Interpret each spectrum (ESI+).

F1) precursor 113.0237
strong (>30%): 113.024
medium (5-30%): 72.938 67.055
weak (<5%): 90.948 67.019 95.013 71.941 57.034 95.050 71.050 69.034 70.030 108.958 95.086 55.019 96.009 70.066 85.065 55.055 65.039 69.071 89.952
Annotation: Tentative composition C5H5O3+. Collision energy 27.5.

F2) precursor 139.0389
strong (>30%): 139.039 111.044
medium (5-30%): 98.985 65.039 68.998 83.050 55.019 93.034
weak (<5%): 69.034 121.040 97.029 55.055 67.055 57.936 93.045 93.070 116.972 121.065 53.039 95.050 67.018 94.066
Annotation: Likely formula C7H6O3 ([M+H]+, ion C7H7O3+). Collision energy 27.5.
Peak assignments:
  139.039: C7H7O3+ (precursor)
  111.044: C6H7O2+ loss of CO
  97.029: C5H5O2+ loss of C2H2O
  95.050: C6H7O+ loss of CO2
  93.034: C6H5O+ loss of CH2O2
  83.050: C5H7O+ loss of C2O2
  69.034: C4H5O+ loss of C3H2O2
  68.998: C3HO2+ loss of C4H6O
  67.055: C5H7+ loss of C2O3
  67.018: C4H3O+ loss of C3H4O2
  65.039: C5H5+ loss of C2H2O3
  55.055: C4H7+ loss of C3O3
  55.019: C3H3O+ loss of C4H4O2
  53.039: C4H5+ loss of C3H2O3
Ranked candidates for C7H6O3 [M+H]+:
  0.13 3,6-dihydroxycyclohepta-2,4,6-trien-1-one, O=c1cc(O)ccc(O)c1
  0.10 6-methyl-4-oxopyran-2-carbaldehyde, Cc1cc(=O)cc(C=O)o1
  0.06 2-ethenyl-3-hydroxypyran-4-one, C=Cc1occc(=O)c1O
  0.04 3-ethenyl-4-hydroxypyran-2-one, C=Cc1c(O)ccoc1=O
  0.67 other

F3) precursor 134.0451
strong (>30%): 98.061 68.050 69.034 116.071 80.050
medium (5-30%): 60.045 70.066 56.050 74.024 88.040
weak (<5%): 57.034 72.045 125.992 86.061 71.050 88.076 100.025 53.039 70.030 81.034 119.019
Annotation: Tentative composition C4H8NO4+. The call may need more than this one scan. Collision energy 27.5.

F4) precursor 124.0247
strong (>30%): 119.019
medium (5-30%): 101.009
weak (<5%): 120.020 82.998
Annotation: Reads as magnesium adduct ion (MgC4H6NO2+). Collision energy 27.5.

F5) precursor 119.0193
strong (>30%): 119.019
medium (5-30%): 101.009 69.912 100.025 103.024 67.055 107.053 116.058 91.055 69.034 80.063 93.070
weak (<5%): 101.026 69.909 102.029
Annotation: Reads as magnesium adduct ion (MgC2H7O4+). Collision energy 27.5.

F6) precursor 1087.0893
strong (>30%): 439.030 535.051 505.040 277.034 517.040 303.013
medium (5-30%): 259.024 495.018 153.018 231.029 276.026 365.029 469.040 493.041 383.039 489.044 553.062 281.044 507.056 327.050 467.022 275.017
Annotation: [M+H]+ of C48H30O30; a weak lead is O=C(Oc1c(O)c(O)c2c3c1C(O)C(OC3=O)C1OC(=O)c3c(c(O)c(O)c(O)c3-2)-c2c(cc(O)c(O)c2O)C(=O)OC2COC(=O)c3cc(O)c(O)c(O)c3-c3c(cc(O)c(O)c3O)C(=O)OC21)c1cc(O)c(O)c(O)c1 or something close to it. Likely class: Tannins. Collision energy 27.5.
Peak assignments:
  507.056: C25H15O12+
  505.040: C25H13O12+
  493.041: C24H13O12+
  469.040: C22H13O12+
  439.030: C21H11O11+
  383.039: C19H11O9+
  327.050: C17H11O7+
  281.044: C16H9O5+
  276.026: C13H8O7+•
  259.024: C13H7O6+
  231.029: C12H7O5+
  153.018: C7H5O4+
Ranked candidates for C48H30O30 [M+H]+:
  0.07 O=C(Oc1c(O)c(O)c2c3c1C(O)C(OC3=O)C1OC(=O)c3c(c(O)c(O)c(O)c3-2)-c2c(cc(O)c(O)c2O)C(=O)OC2COC(=O)c3cc(O)c(O)c(O)c3-c3c(cc(O)c(O)c3O)C(=O)OC21)c1cc(O)c(O)c(O)c1
  0.06 O=C(OC1c2c(O)c(O)c(O)c3c2C(=O)OC1C1OC(=O)c2c(c(O)c(O)c(O)c2-3)-c2c(cc(O)c(O)c2O)C(=O)OC2COC(=O)c3cc(O)c(O)c(O)c3-c3c(cc(O)c(O)c3O)C(=O)OC21)c1cc(O)c(O)c(O)c1
  0.87 other

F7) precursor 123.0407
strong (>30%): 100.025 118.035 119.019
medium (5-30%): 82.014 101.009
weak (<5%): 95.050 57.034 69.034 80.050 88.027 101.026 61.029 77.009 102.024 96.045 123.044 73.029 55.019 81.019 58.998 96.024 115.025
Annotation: Reads as magnesium adduct ion (MgC4H7N2O+). Collision energy 27.5.

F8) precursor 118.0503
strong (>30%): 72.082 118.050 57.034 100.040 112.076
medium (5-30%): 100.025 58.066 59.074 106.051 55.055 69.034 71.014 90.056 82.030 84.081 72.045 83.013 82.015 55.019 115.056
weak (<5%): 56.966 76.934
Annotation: Likely formula C4H7NO3 ([M+H]+, ion C4H8NO3+). Collision energy 27.5.

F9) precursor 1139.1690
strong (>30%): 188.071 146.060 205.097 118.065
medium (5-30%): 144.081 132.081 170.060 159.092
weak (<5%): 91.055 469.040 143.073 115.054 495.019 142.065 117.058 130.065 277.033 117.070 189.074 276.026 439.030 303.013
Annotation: Small ions: 159.092 C10H11N2+, 144.081 C10H10N+, 132.081 C9H10N+, 118.065 C8H8N+. Collision energy 27.5.

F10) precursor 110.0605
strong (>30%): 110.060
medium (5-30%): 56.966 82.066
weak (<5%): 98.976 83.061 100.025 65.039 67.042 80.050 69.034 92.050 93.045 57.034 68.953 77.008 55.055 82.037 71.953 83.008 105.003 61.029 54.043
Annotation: Tentative composition C6H8NO+. The call may need more than this one scan. Collision energy 27.5.

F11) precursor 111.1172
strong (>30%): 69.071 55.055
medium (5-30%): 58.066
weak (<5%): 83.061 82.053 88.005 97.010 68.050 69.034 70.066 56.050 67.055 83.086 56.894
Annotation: Losses from the precursor: C3H6 to 69.071, C4H8 to 55.055. Collision energy 27.5.

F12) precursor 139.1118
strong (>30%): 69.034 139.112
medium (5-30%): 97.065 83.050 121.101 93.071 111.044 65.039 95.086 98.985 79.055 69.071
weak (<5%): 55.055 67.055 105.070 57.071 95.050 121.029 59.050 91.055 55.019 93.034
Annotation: [M+H]+ of C9H14O; best candidate, uncertain: Isophorone, CC1=CC(=O)CC(C)(C)C1. Collision energy 27.5.
Peak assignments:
  139.112: C9H15O+ (precursor)
  121.101: C9H13+ loss of H2O
  97.065: C6H9O+ loss of C3H6
  95.086: C7H11+ loss of C2H4O
  93.071: C7H9+ loss of C2H6O
  83.050: C5H7O+ loss of C4H8
  79.055: C6H7+ loss of C3H8O
  69.071: C5H9+ loss of C4H6O
  69.034: C4H5O+ loss of C5H10
  67.055: C5H7+ loss of C4H8O
  65.039: C5H5+ loss of C4H10O
  55.055: C4H7+ loss of C5H8O
Ranked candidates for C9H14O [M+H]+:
  0.63 Isophorone, CC1=CC(=O)CC(C)(C)C1
  0.08 4-ethyl-3,4-dimethylcyclopent-2-en-1-one, CCC1(C)CC(=O)C=C1C
  0.05 2-ethylidene-4,4-dimethylcyclopentan-1-one, CC=C1CC(C)(C)CC1=O
  0.04 5-ethyl-3-methylcyclohex-2-en-1-one, CCC1CC(=O)C=C(C)C1
  0.04 3,6-dimethylcyclohept-2-en-1-one, CC1=CC(=O)CC(C)CC1
  0.16 other

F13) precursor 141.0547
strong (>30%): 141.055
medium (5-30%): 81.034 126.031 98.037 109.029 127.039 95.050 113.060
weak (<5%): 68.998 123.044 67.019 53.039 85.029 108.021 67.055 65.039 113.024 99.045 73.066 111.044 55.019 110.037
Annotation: [M+H]+ of C7H8O3; best candidate, uncertain: 5-Methoxyresorcinol, COc1cc(O)cc(O)c1. Collision energy 27.5.
Peak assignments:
  141.055: C7H9O3+ (precursor)
  127.039: C6H7O3+ loss of CH2
  126.031: C6H6O3+•
  123.044: C7H7O2+ loss of H2O
  113.060: C6H9O2+ loss of CO
  113.024: C5H5O3+ loss of C2H4
  109.029: C6H5O2+ loss of CH4O
  99.045: C5H7O2+ loss of C2H2O
  95.050: C6H7O+ loss of CH2O2
  85.029: C4H5O2+ loss of C3H4O
  81.034: C5H5O+ loss of C2H4O2
  68.998: C3HO2+ loss of C4H8O
  67.055: C5H7+ loss of C2H2O3
  67.019: C4H3O+ loss of C3H6O2
  65.039: C5H5+ loss of C2H4O3
  53.039: C4H5+ loss of C3H4O3
Ranked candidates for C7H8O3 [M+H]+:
  0.69 5-Methoxyresorcinol, COc1cc(O)cc(O)c1
  0.31 other

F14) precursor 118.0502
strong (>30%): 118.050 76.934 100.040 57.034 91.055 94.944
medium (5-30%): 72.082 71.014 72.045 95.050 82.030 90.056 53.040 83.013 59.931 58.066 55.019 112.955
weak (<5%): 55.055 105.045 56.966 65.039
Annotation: Likely formula C4H7NO3 ([M+H]+, ion C4H8NO3+). Collision energy 27.5.

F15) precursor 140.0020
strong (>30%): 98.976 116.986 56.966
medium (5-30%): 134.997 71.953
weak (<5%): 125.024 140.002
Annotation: Likely inorganic or metal-containing ion. Collision energy 27.5.

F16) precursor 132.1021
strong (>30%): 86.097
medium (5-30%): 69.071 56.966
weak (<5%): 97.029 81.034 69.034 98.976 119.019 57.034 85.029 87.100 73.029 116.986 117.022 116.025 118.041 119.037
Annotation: Likely Leucine, CC(C)CC(N)C(=O)O or a close isomer (C6H13NO2, [M+H]+). Likely class: Carboxylic acids and derivatives. Collision energy 27.5.
Peak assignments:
  86.097: C5H12N+ loss of CH2O2
  69.071: C5H9+ loss of CH5NO2
Ranked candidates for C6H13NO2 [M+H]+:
  0.79 Leucine, CC(C)CC(N)C(=O)O
  0.21 other

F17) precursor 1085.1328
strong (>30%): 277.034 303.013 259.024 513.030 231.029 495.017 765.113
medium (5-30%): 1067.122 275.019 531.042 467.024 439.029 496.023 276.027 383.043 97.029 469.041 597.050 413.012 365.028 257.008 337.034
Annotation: Likely formula C46H36O31 ([M+H]+, ion C46H37O31+). Likely class: Tannins. Collision energy 27.5.
Peak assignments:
  1067.122: C46H35O30+ loss of H2O
  513.030: C23H13O14+
  469.041: C22H13O12+
  277.034: C13H9O7+
  276.027: C13H8O7+•
  275.019: C13H7O7+
  259.024: C13H7O6+
  231.029: C12H7O5+
  97.029: C5H5O2+

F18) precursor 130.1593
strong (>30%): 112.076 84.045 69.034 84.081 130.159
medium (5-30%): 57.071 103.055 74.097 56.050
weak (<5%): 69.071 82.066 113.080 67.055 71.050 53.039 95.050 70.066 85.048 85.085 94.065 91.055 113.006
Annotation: Tentative composition C8H20N+. The call may need more than this one scan. Much of the strong signal is not assigned to this ion. Collision energy 27.5.

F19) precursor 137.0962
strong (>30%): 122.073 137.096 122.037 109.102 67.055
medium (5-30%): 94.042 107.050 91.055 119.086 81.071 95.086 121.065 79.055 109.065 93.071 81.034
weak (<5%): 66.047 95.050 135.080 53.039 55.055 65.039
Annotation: Likely formula C9H12O ([M+H]+, ion C9H13O+). Collision energy 27.5.
Peak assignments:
  137.096: C9H13O+ (precursor)
  122.073: C8H10O+•
  121.065: C8H9O+ loss of CH4
  119.086: C9H11+ loss of H2O
  109.102: C8H13+ loss of CO
  109.065: C7H9O+ loss of C2H4
  107.050: C7H7O+ loss of C2H6
  95.086: C7H11+ loss of C2H2O
  95.050: C6H7O+ loss of C3H6
  94.042: C6H6O+•
  93.071: C7H9+ loss of C2H4O
  91.055: C7H7+ loss of C2H6O
  81.071: C6H9+ loss of C3H4O
  81.034: C5H5O+ loss of C4H8
  79.055: C6H7+ loss of C3H6O
  67.055: C5H7+ loss of C4H6O
Ranked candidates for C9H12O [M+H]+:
  0.22 2,4,4-trimethylcyclohexa-2,5-dien-1-one, CC1=CC(C)(C)C=CC1=O
  0.15 2,3,6-Trimethylphenol, Cc1ccc(C)c(O)c1C
  0.09 2,3,5-trimethylphenol, Cc1cc(C)c(C)c(O)c1
  0.06 2,3,4-trimethylcyclohexa-2,5-dien-1-one, CC1=C(C)C(C)C=CC1=O
  0.06 3,4,5-trimethylphenol, Cc1cc(O)cc(C)c1C
  0.42 other

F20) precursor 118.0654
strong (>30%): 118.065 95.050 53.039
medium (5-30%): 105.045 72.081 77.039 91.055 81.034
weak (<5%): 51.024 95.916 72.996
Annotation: Tentative composition C8H8N+. The call may need more than this one scan. Collision energy 27.5.

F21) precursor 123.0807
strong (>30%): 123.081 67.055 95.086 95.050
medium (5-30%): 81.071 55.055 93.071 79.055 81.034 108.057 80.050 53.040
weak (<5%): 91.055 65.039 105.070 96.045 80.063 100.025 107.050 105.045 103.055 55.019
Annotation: Likely formula C8H10O ([M+H]+, ion C8H11O+). Collision energy 27.5.
Peak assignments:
  123.081: C8H11O+ (precursor)
  105.070: C8H9+ loss of H2O
  95.086: C7H11+ loss of CO
  95.050: C6H7O+ loss of C2H4
  93.071: C7H9+ loss of CH2O
  91.055: C7H7+ loss of CH4O
  81.071: C6H9+ loss of C2H2O
  81.034: C5H5O+ loss of C3H6
  79.055: C6H7+ loss of C2H4O
  67.055: C5H7+ loss of C3H4O
  65.039: C5H5+ loss of C3H6O
  55.055: C4H7+ loss of C4H4O
  53.040: C4H5+ loss of C4H6O

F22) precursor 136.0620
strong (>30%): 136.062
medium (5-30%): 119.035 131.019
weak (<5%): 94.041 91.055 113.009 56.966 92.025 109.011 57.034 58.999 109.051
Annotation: Tentative composition C5H6N5+. The call may need more than this one scan. Collision energy 27.5.
Peak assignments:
  136.062: C5H6N5+ (precursor)
  119.035: C5H3N4+ loss of NH3
  109.051: C4H5N4+ loss of HCN
  94.041: C4H4N3+ loss of CH2N2
  92.025: C4H2N3+ loss of CH4N2

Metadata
Source given for the study: Syzygium hancei
Acquired on: Q Exactive
Title: Reference metabolome of Syzygium hancei, several tissues, redundant spectra removed
